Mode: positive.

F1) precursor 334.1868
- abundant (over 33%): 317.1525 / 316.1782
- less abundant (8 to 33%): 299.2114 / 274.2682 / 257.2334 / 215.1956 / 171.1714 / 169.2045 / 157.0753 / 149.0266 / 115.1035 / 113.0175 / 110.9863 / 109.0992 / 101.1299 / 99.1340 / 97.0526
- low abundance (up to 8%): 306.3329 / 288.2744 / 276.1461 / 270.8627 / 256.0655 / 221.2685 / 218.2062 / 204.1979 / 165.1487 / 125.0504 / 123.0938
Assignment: Composition C15H28NO7+; not identified further. This scan alone may not settle the call. Much of the strong signal is not assigned to this ion. tR 12.3 min.

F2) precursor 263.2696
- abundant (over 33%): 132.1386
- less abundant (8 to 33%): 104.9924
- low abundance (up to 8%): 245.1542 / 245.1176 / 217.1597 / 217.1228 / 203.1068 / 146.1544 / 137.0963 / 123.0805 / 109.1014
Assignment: Tentative composition C14H35N2O2+. tR 12.1 min.
Assigned peaks: 132.1386 C7H18NO+

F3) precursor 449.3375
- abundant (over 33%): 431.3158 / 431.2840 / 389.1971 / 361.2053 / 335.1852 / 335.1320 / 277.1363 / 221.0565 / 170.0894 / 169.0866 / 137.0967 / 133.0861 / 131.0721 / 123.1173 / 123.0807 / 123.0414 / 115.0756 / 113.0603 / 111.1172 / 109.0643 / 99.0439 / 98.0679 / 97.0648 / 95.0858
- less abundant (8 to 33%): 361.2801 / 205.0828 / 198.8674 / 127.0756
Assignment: Tentative composition C26H45N2O4+. This scan alone may not settle the call. tR 12.1 min.

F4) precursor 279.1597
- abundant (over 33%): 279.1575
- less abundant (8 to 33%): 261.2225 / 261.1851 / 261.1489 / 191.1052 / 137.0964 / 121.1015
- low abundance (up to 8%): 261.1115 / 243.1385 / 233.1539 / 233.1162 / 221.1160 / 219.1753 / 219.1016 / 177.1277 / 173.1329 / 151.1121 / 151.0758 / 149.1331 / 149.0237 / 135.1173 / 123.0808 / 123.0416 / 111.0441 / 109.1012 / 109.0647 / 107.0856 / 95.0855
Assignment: Likely formula C16H22O4 ([M+H]+, ion C16H23O4+). tR 12.2 min.
Ranked candidates for C16H22O4 [M+H]+: Dibutyl phthalate, CCCCOC(=O)c1ccccc1C(=O)OCCCC 0.10 | not listed 0.90
Assigned peaks: 95.0855 C7H11+ | 107.0856 C8H11+ | 109.0647 C7H9O+ | 109.1012 C8H13+ | 111.0441 C6H7O2+ | 121.1015 C9H13+ | 123.0808 C8H11O+ | 135.1173 C10H15+ | 137.0964 C9H13O+ | 149.0237 C8H5O3+ | 149.1331 C11H17+ | 151.0758 C9H11O2+ | 151.1121 C10H15O+ | 173.1329 C13H17+ | 177.1277 C12H17O+ | 219.1016 C13H15O3+ loss of C3H8O | 233.1539 C15H21O2+ loss of CH2O2 | 243.1385 C16H19O2+ loss of 2 H2O | 261.1489 C16H21O3+ loss of H2O | 279.1575 C16H23O4+ (precursor)

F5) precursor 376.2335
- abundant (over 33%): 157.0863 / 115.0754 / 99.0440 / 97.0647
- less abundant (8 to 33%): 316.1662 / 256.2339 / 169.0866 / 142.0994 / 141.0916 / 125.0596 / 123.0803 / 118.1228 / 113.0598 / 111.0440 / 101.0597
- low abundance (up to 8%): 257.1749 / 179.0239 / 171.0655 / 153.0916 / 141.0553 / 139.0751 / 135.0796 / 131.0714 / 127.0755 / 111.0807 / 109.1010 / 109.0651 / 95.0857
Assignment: Ranked ion formulas (unconfirmed): C18H34NO7+ (score 0.86, explains 92%). If C18H34NO7+: assigned ions: 257.1749 C14H25O4+, 171.0655 C8H11O4+, 169.0866 C9H13O3+, 157.0863 C8H13O3+, 153.0916 C9H13O2+, 141.0916 C8H13O2+, 141.0553 C7H9O3+, 139.0751 C8H11O2+, 131.0714 C6H11O3+, 127.0755 C7H11O2+, 125.0596 C7H9O2+, 123.0803 C8H11O+, 115.0754 C6H11O2+, 113.0598 C6H9O2+, 111.0807 C7H11O+, 111.0440 C6H7O2+, 109.1010 C8H13+, 109.0651 C7H9O+, 101.0597 C5H9O2+, 99.0440 C5H7O2+, 97.0647 C6H9O+, 95.0857 C7H11+. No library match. tR 12.4 min.

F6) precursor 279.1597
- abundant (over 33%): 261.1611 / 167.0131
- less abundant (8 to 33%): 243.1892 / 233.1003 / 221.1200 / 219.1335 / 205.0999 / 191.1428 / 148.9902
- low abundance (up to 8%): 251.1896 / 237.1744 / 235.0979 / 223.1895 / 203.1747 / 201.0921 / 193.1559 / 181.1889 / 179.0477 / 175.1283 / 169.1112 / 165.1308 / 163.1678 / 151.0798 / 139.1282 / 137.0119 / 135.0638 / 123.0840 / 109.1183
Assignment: Tentative composition C16H23O4+. Much of the strong signal is not assigned to this ion. tR 12.2 min.

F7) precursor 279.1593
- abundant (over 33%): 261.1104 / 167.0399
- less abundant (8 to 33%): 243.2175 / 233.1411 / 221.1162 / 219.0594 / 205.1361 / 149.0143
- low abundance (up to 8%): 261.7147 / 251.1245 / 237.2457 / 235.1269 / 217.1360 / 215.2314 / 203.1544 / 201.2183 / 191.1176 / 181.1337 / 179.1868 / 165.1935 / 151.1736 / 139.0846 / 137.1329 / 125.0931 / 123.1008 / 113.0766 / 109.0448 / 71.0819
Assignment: Composition C16H23O4+; not identified further. This scan alone may not settle the call. Much of the strong signal is not assigned to this ion. tR 12.0 min.

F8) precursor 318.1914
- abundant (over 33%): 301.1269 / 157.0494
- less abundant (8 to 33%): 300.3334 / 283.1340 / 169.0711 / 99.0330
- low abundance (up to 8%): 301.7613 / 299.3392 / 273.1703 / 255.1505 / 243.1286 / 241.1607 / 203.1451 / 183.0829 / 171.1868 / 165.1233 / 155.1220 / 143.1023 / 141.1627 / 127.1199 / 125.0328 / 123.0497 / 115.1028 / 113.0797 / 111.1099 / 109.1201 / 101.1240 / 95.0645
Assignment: Composition C15H28NO6+; not identified further. This scan alone may not settle the call. Much of the strong signal is not assigned to this ion. tR 11.9 min.

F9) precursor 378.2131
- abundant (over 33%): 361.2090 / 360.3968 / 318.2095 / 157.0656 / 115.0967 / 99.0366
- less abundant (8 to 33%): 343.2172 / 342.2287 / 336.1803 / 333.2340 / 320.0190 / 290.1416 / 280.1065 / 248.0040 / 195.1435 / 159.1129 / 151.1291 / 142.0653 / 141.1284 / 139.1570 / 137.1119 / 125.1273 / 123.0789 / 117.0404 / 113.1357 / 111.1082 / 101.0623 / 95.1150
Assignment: Low-mass fragments fit 159.1129 C7H15N2O2+, 142.0653 C10H8N+. Formula: undetermined. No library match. tR 12.0 min.

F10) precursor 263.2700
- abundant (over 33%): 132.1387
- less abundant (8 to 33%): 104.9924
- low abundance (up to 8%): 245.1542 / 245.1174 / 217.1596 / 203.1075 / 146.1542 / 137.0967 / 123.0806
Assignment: Tentative composition C14H35N2O2+. tR 12.3 min.
Assigned peaks: 132.1387 C7H18NO+

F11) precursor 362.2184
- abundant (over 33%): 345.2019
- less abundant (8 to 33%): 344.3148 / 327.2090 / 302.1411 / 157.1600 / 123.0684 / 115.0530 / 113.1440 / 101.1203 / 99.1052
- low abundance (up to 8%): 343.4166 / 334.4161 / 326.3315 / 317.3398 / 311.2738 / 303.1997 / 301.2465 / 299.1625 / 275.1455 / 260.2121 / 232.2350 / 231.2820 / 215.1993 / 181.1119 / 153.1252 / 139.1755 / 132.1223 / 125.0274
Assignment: Composition C17H32NO7+; not identified further. This scan alone may not settle the call. Much of the strong signal is not assigned to this ion. tR 12.3 min.

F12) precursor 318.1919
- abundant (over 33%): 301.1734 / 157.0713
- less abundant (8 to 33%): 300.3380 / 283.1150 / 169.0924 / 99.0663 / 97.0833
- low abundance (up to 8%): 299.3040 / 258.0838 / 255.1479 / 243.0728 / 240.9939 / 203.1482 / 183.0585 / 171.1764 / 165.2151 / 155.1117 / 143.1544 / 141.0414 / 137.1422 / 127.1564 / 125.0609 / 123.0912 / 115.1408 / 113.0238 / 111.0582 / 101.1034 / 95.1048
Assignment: Composition C15H28NO6+; not identified further. This scan alone may not settle the call. Much of the strong signal is not assigned to this ion. tR 12.3 min.

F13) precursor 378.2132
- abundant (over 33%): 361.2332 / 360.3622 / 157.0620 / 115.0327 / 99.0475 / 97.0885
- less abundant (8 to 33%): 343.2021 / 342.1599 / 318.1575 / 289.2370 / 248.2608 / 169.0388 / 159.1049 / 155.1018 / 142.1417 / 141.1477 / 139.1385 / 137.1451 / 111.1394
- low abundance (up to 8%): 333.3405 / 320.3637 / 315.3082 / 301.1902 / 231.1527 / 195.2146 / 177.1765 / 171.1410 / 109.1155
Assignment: Tentative composition C17H32NO8+. This scan alone may not settle the call. Much of the strong signal is not assigned to this ion. tR 12.4 min.

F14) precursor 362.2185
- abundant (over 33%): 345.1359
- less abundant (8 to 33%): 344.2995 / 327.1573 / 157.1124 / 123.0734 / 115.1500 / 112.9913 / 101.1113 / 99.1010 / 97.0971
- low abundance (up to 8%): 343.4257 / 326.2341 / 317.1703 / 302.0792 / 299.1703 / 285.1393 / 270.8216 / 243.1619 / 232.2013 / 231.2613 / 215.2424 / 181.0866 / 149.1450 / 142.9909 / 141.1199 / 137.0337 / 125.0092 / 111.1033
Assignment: Tentative composition C17H32NO7+. This scan alone may not settle the call. Much of the strong signal is not assigned to this ion. tR 12.1 min.

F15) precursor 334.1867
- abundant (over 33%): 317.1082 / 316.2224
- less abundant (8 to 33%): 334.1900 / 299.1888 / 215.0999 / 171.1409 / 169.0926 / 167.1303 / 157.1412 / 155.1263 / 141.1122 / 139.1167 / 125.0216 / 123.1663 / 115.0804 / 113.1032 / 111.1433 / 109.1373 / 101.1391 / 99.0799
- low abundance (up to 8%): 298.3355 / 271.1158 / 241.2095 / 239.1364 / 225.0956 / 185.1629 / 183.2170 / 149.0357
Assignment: Composition C15H28NO7+; not identified further. This scan alone may not settle the call. Much of the strong signal is not assigned to this ion. tR 12.0 min.

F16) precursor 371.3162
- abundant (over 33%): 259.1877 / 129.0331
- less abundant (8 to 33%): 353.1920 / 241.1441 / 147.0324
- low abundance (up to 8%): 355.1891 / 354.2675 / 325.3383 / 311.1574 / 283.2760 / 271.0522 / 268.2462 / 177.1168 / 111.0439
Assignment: Tentative composition C22H43O4+. This scan alone may not settle the call. Much of the strong signal is not assigned to this ion. tR 12.1 min.

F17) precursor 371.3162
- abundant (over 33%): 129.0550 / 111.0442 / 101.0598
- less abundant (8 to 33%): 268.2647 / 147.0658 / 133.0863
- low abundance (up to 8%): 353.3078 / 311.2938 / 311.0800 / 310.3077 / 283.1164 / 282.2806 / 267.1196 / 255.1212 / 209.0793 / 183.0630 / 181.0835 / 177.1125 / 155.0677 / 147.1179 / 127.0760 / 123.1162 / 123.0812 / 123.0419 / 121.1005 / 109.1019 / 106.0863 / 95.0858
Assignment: Tentatively Di(2-ethylhexyl) adipate, CCCCC(CC)COC(=O)CCCCC(=O)OCC(CC)CCCC (C22H42O4, [M+H]+). tR 12.1 min.
Ranked candidates for C22H42O4 [M+H]+: Di(2-ethylhexyl) adipate, CCCCC(CC)COC(=O)CCCCC(=O)OCC(CC)CCCC 0.67 | Dioctyl adipate, CCCCCCCCOC(=O)CCCCC(=O)OCCCCCCCC 0.11 | not listed 0.22
Assigned peaks: 101.0598 C5H9O2+ | 111.0442 C6H7O2+ | 129.0550 C6H9O3+ | 147.0658 C6H11O4+

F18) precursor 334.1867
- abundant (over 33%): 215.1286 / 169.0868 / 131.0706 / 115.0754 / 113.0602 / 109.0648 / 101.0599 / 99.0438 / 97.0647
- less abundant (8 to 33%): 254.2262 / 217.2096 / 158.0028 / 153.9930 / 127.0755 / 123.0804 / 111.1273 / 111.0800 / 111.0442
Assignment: Likely formula C15H24O7 ([M+NH4]+, ion C15H28NO7+). This scan alone may not settle the call. tR 12.0 min.
Assigned peaks: 97.0647 C6H9O+ | 99.0438 C5H7O2+ | 101.0599 C5H9O2+ | 109.0648 C7H9O+ | 111.0442 C6H7O2+ | 111.0800 C7H11O+ | 113.0602 C6H9O2+ | 115.0754 C6H11O2+ | 123.0804 C8H11O+ | 127.0755 C7H11O2+ | 131.0706 C6H11O3+ | 169.0868 C9H13O3+ | 215.1286 C11H19O4+

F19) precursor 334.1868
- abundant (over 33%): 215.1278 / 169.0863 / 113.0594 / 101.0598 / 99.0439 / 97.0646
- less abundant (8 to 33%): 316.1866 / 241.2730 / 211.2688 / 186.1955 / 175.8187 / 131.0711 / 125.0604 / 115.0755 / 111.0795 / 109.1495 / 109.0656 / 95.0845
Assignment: Likely formula C15H24O7 ([M+NH4]+, ion C15H28NO7+). This scan alone may not settle the call. tR 12.3 min.
Assigned peaks: 97.0646 C6H9O+ | 99.0439 C5H7O2+ | 101.0598 C5H9O2+ | 109.0656 C7H9O+ | 113.0594 C6H9O2+ | 115.0755 C6H11O2+ | 125.0604 C7H9O2+ | 131.0711 C6H11O3+ | 169.0863 C9H13O3+ | 215.1278 C11H19O4+

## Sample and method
MS platform: LTQ Velos ETD
Study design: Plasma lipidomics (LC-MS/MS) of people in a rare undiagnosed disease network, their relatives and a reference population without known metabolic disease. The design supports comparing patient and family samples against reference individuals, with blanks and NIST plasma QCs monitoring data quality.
Sample metadata: method: LC-MS/MS lipidomics positive mode; run type: blank
Data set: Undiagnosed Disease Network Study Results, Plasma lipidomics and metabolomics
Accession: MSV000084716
